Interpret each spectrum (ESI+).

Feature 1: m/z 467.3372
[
81.070 ... 99 (C6H9+)
89.060 ... 197
95.086 ... 124 (C7H11+)
107.086 ... 104 (C8H11+)
109.101 ... 124 (C8H13+)
119.086 ... 100 (C9H11+)
121.101 ... 106 (C9H13+)
123.117 ... 82 (C9H15+)
131.049 ... 97 (C9H7O+)
133.086 ... 118
135.117 ... 92 (C10H15+)
159.117 ... 92 (C12H15+)
173.133 ... 84 (C13H17+)
467.335 ... 1000 (C27H47O6+ precursor)
]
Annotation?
Tentative composition C27H47O6+. Estimated probability 0.55. Elutes at 4.9 min.

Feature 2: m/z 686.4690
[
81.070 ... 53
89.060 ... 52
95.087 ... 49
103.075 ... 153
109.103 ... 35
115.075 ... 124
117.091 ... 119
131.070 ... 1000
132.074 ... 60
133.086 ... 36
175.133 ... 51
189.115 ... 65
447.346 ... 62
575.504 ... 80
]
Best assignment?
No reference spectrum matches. No formula scored well. Small ions: 89.060 C4H9O2+, 81.070 C6H9+. Elutes at 4.9 min.

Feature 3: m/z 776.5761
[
89.060 ... 33
101.060 ... 105 (C5H9O2+)
103.075 ... 1000 (C5H11O2+)
104.079 ... 53
115.075 ... 66 (C6H11O2+)
117.091 ... 160 (C6H13O2+)
161.117 ... 367 (C8H17O3+)
175.133 ... 46 (C9H19O3+)
219.163 ... 74
447.347 ... 68
]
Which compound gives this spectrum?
Likely formula C38H78O14 ([M+NH4]+, ion C38H82NO14+). Estimated probability 0.83. Elutes at 4.9 min.
Candidates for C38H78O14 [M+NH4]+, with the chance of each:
  0.06 CC(O)COC(C)COC(C)COC(C)COC(C)COC(C)COC(C)COC(C)COC(C)COC(C)COC(C)COC(C)COCCO (in silico)
  0.06 CCOCC(O)COC(C)COC(C)COC(C)COC(C)COC(C)COC(C)COC(C)COC(C)COC(C)COC(C)COC(C)CO
  0.05 CC(CO)OCC(C)OCC(C)OCC(C)OCC(C)OCC(C)OCC(C)OCC(C)OCC(C)OCC(C)OCC(C)OCC(C)OCCO (in silico)
  0.83 none of these

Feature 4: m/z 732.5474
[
99.080 ... 50 (C6H11O+)
101.096 ... 40 (C6H13O+)
115.075 ... 131 (C6H11O2+)
117.091 ... 1000 (C6H13O2+)
118.094 ... 67
175.133 ... 388 (C9H19O3+)
176.136 ... 39
233.175 ... 128 (C12H25O4+)
447.347 ... 46
]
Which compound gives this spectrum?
[M+NH4]+ of C36H74O13; best candidate, uncertain: PPG (12), CC(O)COC(C)COC(C)COC(C)COC(C)COC(C)COC(C)COC(C)COC(C)COC(C)COC(C)COC(C)CO. Likely class: Organooxygen compounds. Estimated probability 0.68. Elutes at 4.9 min.
Candidates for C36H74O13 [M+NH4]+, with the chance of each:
  0.68 PPG (12), CC(O)COC(C)COC(C)COC(C)COC(C)COC(C)COC(C)COC(C)COC(C)COC(C)COC(C)COC(C)CO
  0.05 OCCCOCCCOCCCOCCCOCCCOCCCOCCCOCCCOCCCOCCCOCCCOCCCO
  0.27 none of these

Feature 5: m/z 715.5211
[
81.070 ... 45 (C6H9+)
95.086 ... 43 (C7H11+)
97.065 ... 30
99.080 ... 58 (C6H11O+)
101.096 ... 44 (C6H13O+)
115.075 ... 157 (C6H11O2+)
117.091 ... 1000 (C6H13O2+)
118.094 ... 70
175.133 ... 290 (C9H19O3+)
233.175 ... 81 (C12H25O4+)
447.347 ... 105
448.351 ... 31
575.504 ... 121
576.507 ... 36
]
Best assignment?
[M+H]+ of C36H74O13; best candidate, uncertain: PPG (12), CC(O)COC(C)COC(C)COC(C)COC(C)COC(C)COC(C)COC(C)COC(C)COC(C)COC(C)COC(C)CO. Likely class: Organooxygen compounds. Estimated probability 0.68. Elutes at 4.9 min.
Candidates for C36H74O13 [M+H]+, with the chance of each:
  0.68 PPG (12), CC(O)COC(C)COC(C)COC(C)COC(C)COC(C)COC(C)COC(C)COC(C)COC(C)COC(C)COC(C)CO
  0.32 none of these

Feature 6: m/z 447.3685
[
81.070 ... 606 (C6H9+)
83.086 ... 193 (C6H11+)
93.070 ... 323 (C7H9+)
95.086 ... 775 (C7H11+)
103.039 ... 382 (C4H7O3+)
107.086 ... 327 (C8H11+)
109.101 ... 361 (C8H13+)
121.101 ... 452 (C9H13+)
135.117 ... 427 (C10H15+)
357.316 ... 177 (C25H41O+ loss of H10O5)
375.326 ... 1000 (C25H43O2+ loss of H8O4)
376.329 ... 315
393.336 ... 760 (C25H45O3+ loss of 3 H2O)
394.340 ... 252
]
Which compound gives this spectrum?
Likely formula C25H50O6 ([M+H]+, ion C25H51O6+). Estimated probability 0.87. Elutes at 4.9 min.

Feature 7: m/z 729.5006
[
103.075 ... 159 (C5H11O2+)
115.075 ... 93 (C6H11O2+)
117.091 ... 105 (C6H13O2+)
131.070 ... 1000 (C6H11O3+)
132.074 ... 70
175.135 ... 31
447.347 ... 61
]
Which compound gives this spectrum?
Likely formula C36H72O14 ([M+H]+, ion C36H73O14+). A better scan would help confirm this. Estimated probability 0.78. Elutes at 4.9 min.
Candidates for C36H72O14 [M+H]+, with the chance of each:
  0.07 CC(O)COC(C)COC(C)COC(C)COC(C)COC(C)COC(C)COC(C)COC(C)COC(C)COC(C)COCCC(=O)O
  0.05 CC(O)COC(C)COC(C)COC(C)COC(C)COC(C)COC(C)COC(C)COC(C)COC(C)COC(C)COC(C)C(=O)O (in silico)
  0.88 none of these

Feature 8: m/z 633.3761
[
95.086 ... 166 (C7H11+)
107.085 ... 231 (C8H11+)
121.103 ... 199
133.101 ... 203 (C10H13+)
145.101 ... 151 (C11H13+)
147.044 ... 828 (C9H7O2+)
159.117 ... 142 (C12H15+)
165.054 ... 192 (C9H9O3+)
173.132 ... 135 (C13H17+)
187.148 ... 208 (C14H19+)
201.164 ... 165 (C15H21+)
405.316 ... 225 (C29H41O+)
451.322 ... 148 (C30H43O3+ loss of C9H10O4)
633.375 ... 1000 (C39H53O7+ precursor)
]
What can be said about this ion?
Likely formula C39H52O7 ([M+H]+, ion C39H53O7+). A better scan would help confirm this. Estimated probability 0.83. Elutes at 4.9 min.

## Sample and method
Species: Zea mays
Acquired on: Q-Exactive
Preparation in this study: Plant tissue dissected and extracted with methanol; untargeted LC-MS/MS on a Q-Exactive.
Extract: methanol
Treatment: untreated control
Material: corn plant tissue
Dataset: Corn-Bacillus Interaction V
MassIVE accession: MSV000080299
